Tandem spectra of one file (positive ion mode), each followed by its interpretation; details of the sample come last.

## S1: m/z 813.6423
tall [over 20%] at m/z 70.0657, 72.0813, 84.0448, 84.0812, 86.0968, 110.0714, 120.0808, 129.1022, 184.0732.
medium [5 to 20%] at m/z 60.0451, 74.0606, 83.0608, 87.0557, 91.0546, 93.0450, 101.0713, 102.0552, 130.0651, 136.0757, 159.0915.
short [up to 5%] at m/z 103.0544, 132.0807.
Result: By mass alone: 159.0915 C10H11N2+, 130.0651 C9H8N+, 120.0808 C8H10N+, 110.0714 C5H8N3+, 102.0552 C4H8NO2+, 101.0713 C4H9N2O+, 93.0450 C5H5N2+, 91.0546 C7H7+, 87.0557 C3H7N2O+, 86.0968 C5H12N+, 84.0812 C5H10N+, 84.0448 C4H6NO+, 83.0608 C4H7N2+, 74.0606 C3H8NO+, 72.0813 C4H10N+, 70.0657 C4H8N+, 60.0451 C2H6NO+. Possible markers: 120.0808 (phenylalanine immonium), 110.0714 (histidine immonium), 84.0812 (lysine or pipecolate immonium). RT 360 s.

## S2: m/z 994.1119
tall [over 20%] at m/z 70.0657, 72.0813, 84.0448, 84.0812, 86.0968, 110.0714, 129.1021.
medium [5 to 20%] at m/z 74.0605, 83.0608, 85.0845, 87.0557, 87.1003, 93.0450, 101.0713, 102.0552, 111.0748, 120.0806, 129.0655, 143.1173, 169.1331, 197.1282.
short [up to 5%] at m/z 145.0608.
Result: By mass alone: 129.0655 C5H9N2O2+, 120.0806 C8H10N+, 110.0714 C5H8N3+, 102.0552 C4H8NO2+, 101.0713 C4H9N2O+, 93.0450 C5H5N2+, 87.0557 C3H7N2O+, 86.0968 C5H12N+, 84.0812 C5H10N+, 84.0448 C4H6NO+, 83.0608 C4H7N2+, 74.0605 C3H8NO+, 72.0813 C4H10N+, 70.0657 C4H8N+. Possible markers: 110.0714 (histidine immonium), 86.0968 (leucine or isoleucine immonium), 84.0812 (lysine or pipecolate immonium). RT 373 s.

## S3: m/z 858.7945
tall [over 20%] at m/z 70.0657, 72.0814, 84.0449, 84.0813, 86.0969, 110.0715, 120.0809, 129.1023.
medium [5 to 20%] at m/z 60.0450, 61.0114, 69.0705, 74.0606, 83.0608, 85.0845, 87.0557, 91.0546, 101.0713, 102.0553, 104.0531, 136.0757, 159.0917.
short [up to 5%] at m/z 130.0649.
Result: By mass alone: 159.0917 C10H11N2+, 120.0809 C8H10N+, 110.0715 C5H8N3+, 102.0553 C4H8NO2+, 101.0713 C4H9N2O+, 91.0546 C7H7+, 87.0557 C3H7N2O+, 86.0969 C5H12N+, 84.0813 C5H10N+, 84.0449 C4H6NO+, 83.0608 C4H7N2+, 74.0606 C3H8NO+, 72.0814 C4H10N+, 70.0657 C4H8N+, 69.0705 C5H9+, 60.0450 C2H6NO+. Possible markers: 120.0809 (phenylalanine immonium), 110.0715 (histidine immonium), 86.0969 (leucine or isoleucine immonium). RT 365 s.

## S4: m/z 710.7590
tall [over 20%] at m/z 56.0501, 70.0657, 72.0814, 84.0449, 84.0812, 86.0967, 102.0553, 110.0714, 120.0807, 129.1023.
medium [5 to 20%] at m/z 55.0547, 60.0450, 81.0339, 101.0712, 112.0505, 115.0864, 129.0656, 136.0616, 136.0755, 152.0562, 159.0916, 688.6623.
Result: By mass alone: 159.0916 C10H11N2+, 129.0656 C5H9N2O2+, 120.0807 C8H10N+, 115.0864 C5H11N2O+, 112.0505 C4H6N3O+, 110.0714 C5H8N3+, 102.0553 C4H8NO2+, 101.0712 C4H9N2O+, 86.0967 C5H12N+, 84.0812 C5H10N+, 84.0449 C4H6NO+, 81.0339 C5H5O+, 72.0814 C4H10N+, 70.0657 C4H8N+, 60.0450 C2H6NO+, 56.0501 C3H6N+, 55.0547 C4H7+. Possible markers: 120.0807 (phenylalanine immonium), 110.0714 (histidine immonium), 86.0967 (leucine or isoleucine immonium). RT 375 s.

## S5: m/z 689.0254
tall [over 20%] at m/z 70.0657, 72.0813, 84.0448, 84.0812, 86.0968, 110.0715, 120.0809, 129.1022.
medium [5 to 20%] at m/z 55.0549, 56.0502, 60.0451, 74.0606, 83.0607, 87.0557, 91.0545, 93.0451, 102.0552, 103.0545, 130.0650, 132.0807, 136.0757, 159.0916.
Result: By mass alone: 159.0916 C10H11N2+, 132.0807 C9H10N+, 130.0650 C9H8N+, 120.0809 C8H10N+, 110.0715 C5H8N3+, 103.0545 C8H7+, 102.0552 C4H8NO2+, 93.0451 C5H5N2+, 91.0545 C7H7+, 87.0557 C3H7N2O+, 86.0968 C5H12N+, 84.0812 C5H10N+, 84.0448 C4H6NO+, 83.0607 C4H7N2+, 74.0606 C3H8NO+, 72.0813 C4H10N+, 70.0657 C4H8N+, 60.0451 C2H6NO+, 56.0502 C3H6N+, 55.0549 C4H7+. Possible markers: 120.0809 (phenylalanine immonium), 110.0715 (histidine immonium), 86.0968 (leucine or isoleucine immonium). RT 362 s.

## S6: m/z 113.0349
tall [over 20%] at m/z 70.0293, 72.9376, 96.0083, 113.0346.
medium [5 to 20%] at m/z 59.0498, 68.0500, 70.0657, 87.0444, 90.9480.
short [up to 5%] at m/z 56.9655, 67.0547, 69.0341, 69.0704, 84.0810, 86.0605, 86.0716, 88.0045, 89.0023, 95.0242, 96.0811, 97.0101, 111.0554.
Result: [M+H]+ of C4H4N2O2; a weak lead is Uracil, O=c1cc[nH]c(=O)[nH]1 or something close to it. RT 450 s.

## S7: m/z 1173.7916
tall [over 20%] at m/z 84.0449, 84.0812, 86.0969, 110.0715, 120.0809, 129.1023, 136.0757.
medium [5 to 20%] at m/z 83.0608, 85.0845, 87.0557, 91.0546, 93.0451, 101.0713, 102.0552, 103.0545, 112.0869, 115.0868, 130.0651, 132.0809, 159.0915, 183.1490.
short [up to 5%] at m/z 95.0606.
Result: By mass alone: 159.0915 C10H11N2+, 132.0809 C9H10N+, 130.0651 C9H8N+, 120.0809 C8H10N+, 115.0868 C5H11N2O+, 112.0869 C5H10N3+, 110.0715 C5H8N3+, 103.0545 C8H7+, 102.0552 C4H8NO2+, 101.0713 C4H9N2O+, 93.0451 C5H5N2+, 91.0546 C7H7+, 87.0557 C3H7N2O+, 86.0969 C5H12N+, 84.0812 C5H10N+, 84.0449 C4H6NO+, 83.0608 C4H7N2+. Possible markers: 120.0809 (phenylalanine immonium), 110.0715 (histidine immonium), 86.0969 (leucine or isoleucine immonium). RT 361 s.

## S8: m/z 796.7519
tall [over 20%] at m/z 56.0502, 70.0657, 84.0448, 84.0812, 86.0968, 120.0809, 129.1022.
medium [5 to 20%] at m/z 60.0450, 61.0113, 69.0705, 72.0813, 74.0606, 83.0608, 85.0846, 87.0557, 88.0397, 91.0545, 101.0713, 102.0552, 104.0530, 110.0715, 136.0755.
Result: By mass alone: 120.0809 C8H10N+, 110.0715 C5H8N3+, 102.0552 C4H8NO2+, 101.0713 C4H9N2O+, 91.0545 C7H7+, 88.0397 C3H6NO2+, 87.0557 C3H7N2O+, 86.0968 C5H12N+, 84.0812 C5H10N+, 84.0448 C4H6NO+, 83.0608 C4H7N2+, 74.0606 C3H8NO+, 72.0813 C4H10N+, 70.0657 C4H8N+, 69.0705 C5H9+, 60.0450 C2H6NO+, 56.0502 C3H6N+. Possible markers: 120.0809 (phenylalanine immonium), 110.0715 (histidine immonium), 86.0968 (leucine or isoleucine immonium). RT 367 s.

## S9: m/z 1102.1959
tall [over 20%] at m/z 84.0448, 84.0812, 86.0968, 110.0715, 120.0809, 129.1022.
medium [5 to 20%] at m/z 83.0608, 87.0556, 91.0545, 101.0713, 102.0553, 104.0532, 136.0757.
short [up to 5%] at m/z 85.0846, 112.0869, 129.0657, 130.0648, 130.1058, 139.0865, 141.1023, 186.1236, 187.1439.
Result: By mass alone: 120.0809 C8H10N+, 110.0715 C5H8N3+, 102.0553 C4H8NO2+, 101.0713 C4H9N2O+, 91.0545 C7H7+, 87.0556 C3H7N2O+, 86.0968 C5H12N+, 84.0812 C5H10N+, 84.0448 C4H6NO+, 83.0608 C4H7N2+. Possible markers: 120.0809 (phenylalanine immonium), 110.0715 (histidine immonium), 86.0968 (leucine or isoleucine immonium). RT 365 s.

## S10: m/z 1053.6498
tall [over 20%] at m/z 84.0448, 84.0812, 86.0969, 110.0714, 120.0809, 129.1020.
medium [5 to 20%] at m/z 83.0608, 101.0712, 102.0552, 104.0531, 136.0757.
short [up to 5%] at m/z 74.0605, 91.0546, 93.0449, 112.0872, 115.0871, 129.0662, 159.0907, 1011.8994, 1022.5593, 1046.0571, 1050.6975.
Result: By mass alone: 120.0809 C8H10N+, 110.0714 C5H8N3+, 102.0552 C4H8NO2+, 101.0712 C4H9N2O+, 86.0969 C5H12N+, 84.0812 C5H10N+, 84.0448 C4H6NO+, 83.0608 C4H7N2+. Possible markers: 120.0809 (phenylalanine immonium), 110.0714 (histidine immonium), 86.0969 (leucine or isoleucine immonium). RT 369 s.

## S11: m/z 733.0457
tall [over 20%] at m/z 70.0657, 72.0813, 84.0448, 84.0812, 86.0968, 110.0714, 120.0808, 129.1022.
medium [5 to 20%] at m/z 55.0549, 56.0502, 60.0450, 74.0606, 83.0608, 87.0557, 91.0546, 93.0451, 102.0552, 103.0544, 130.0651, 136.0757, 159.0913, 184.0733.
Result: By mass alone: 159.0913 C10H11N2+, 130.0651 C9H8N+, 120.0808 C8H10N+, 110.0714 C5H8N3+, 103.0544 C8H7+, 102.0552 C4H8NO2+, 93.0451 C5H5N2+, 91.0546 C7H7+, 87.0557 C3H7N2O+, 86.0968 C5H12N+, 84.0812 C5H10N+, 84.0448 C4H6NO+, 83.0608 C4H7N2+, 74.0606 C3H8NO+, 72.0813 C4H10N+, 70.0657 C4H8N+, 60.0450 C2H6NO+, 56.0502 C3H6N+, 55.0549 C4H7+. Possible markers: 120.0808 (phenylalanine immonium), 110.0714 (histidine immonium), 84.0812 (lysine or pipecolate immonium). RT 360 s.

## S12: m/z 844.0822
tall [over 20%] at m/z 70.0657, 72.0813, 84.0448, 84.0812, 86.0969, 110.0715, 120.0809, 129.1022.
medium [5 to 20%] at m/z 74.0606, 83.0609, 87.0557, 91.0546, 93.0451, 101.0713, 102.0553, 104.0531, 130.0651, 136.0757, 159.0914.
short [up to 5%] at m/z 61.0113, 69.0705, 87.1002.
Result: By mass alone: 159.0914 C10H11N2+, 130.0651 C9H8N+, 120.0809 C8H10N+, 110.0715 C5H8N3+, 102.0553 C4H8NO2+, 101.0713 C4H9N2O+, 93.0451 C5H5N2+, 91.0546 C7H7+, 87.0557 C3H7N2O+, 86.0969 C5H12N+, 84.0812 C5H10N+, 84.0448 C4H6NO+, 83.0609 C4H7N2+, 74.0606 C3H8NO+, 72.0813 C4H10N+, 70.0657 C4H8N+. Possible markers: 120.0809 (phenylalanine immonium), 110.0715 (histidine immonium), 86.0969 (leucine or isoleucine immonium). RT 361 s.

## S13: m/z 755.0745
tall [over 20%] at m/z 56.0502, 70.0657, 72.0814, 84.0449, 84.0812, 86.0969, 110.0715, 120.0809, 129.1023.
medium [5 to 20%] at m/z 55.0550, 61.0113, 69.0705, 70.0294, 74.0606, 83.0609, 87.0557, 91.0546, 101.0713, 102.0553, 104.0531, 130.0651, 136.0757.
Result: By mass alone: 130.0651 C9H8N+, 120.0809 C8H10N+, 110.0715 C5H8N3+, 102.0553 C4H8NO2+, 101.0713 C4H9N2O+, 91.0546 C7H7+, 87.0557 C3H7N2O+, 86.0969 C5H12N+, 84.0812 C5H10N+, 84.0449 C4H6NO+, 83.0609 C4H7N2+, 74.0606 C3H8NO+, 72.0814 C4H10N+, 70.0657 C4H8N+, 70.0294 C3H4NO+, 69.0705 C5H9+, 56.0502 C3H6N+, 55.0550 C4H7+. Possible markers: 120.0809 (phenylalanine immonium), 110.0715 (histidine immonium), 86.0969 (leucine or isoleucine immonium). RT 365 s.

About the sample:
Species: Mus musculus
MS platform: Q Exactive Plus
Time: 17 days after infection
Treatment: uninfected, no treatment
Strain: C3H/HeJ
Method: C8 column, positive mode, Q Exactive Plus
Material: liver
Health: healthy
Dataset: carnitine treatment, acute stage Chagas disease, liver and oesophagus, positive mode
